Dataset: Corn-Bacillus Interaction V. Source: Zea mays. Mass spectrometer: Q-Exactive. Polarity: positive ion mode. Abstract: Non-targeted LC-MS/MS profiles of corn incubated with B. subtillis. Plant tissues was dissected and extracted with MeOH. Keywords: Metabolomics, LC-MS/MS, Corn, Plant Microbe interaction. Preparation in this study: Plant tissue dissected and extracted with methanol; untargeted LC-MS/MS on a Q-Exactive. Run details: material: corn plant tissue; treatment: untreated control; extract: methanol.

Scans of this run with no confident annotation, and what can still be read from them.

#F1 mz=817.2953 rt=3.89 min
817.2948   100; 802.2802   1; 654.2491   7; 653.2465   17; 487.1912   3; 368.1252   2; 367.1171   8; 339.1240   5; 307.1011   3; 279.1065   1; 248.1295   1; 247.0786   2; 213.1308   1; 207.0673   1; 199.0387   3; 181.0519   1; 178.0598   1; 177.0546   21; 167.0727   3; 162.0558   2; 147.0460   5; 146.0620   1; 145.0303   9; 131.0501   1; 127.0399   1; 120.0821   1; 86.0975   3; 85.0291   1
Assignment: Best ion formula, uncertain: C44H46N2NaO12+. This ion alone may not settle the call.

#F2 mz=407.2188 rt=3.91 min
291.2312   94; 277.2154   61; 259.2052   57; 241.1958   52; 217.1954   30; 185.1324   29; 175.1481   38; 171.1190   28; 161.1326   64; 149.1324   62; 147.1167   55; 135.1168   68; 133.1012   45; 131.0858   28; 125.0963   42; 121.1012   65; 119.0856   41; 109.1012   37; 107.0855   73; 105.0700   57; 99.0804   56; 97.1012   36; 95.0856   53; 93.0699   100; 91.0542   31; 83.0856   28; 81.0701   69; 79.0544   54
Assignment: Formula candidates: C21H31N2O6+ 0.11. Low-mass fragments fit 107.0855 C8H11+, 93.0699 C7H9+, 81.0701 C6H9+.

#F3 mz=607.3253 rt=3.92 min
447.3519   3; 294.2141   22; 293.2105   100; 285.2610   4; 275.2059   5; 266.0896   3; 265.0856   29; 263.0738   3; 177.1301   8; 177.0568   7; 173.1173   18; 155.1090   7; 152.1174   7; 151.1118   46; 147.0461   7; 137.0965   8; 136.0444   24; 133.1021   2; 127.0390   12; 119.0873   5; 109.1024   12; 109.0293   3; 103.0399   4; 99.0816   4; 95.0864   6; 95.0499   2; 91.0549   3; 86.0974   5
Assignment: Low-mass fragments fit 137.0965 C9H13O+, 95.0864 C7H11+.

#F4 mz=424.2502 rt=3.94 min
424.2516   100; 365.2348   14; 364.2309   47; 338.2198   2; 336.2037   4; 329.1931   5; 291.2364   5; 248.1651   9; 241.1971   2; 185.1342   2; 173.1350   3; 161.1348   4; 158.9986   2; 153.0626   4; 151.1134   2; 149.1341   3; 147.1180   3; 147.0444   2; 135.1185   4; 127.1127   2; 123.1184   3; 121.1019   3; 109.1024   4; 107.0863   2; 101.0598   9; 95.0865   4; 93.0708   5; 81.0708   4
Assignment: Neutral losses: C2H4O2 to 364.2309. Low-mass fragments fit 95.0865 C7H11+, 93.0708 C7H9+, 81.0708 C6H9+.

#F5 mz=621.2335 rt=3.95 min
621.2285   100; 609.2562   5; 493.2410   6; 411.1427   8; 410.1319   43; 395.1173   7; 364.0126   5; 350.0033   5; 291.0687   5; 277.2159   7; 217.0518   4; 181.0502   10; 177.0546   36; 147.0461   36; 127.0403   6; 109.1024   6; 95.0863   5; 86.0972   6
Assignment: Low-mass fragments fit 95.0863 C7H11+, 86.0972 C5H12N+.

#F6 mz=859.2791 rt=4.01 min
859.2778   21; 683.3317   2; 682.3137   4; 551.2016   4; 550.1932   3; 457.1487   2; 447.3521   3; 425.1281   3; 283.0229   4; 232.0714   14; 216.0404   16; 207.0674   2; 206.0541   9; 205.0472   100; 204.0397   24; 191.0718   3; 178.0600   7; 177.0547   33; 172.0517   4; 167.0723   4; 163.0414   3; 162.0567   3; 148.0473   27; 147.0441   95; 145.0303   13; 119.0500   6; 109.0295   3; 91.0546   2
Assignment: Best ion formula, uncertain: C43H48NaO17+.

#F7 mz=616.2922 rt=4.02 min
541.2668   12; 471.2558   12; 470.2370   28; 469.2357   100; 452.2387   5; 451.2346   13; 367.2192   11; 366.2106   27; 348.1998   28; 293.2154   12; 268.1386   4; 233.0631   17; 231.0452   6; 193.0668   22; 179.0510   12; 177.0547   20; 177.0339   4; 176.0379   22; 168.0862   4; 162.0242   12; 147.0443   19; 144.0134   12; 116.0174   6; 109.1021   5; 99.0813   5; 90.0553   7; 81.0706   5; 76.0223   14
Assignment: Low-mass fragments fit 99.0813 C6H11O+, 90.0553 C3H8NO2+.

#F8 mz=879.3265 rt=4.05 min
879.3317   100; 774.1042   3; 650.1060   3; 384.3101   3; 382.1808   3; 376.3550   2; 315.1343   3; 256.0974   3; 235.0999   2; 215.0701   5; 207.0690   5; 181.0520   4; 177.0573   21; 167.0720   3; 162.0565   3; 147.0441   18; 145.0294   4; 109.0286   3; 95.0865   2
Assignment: Low-mass fragments fit 109.0286 C6H5O2+, 95.0865 C7H11+.
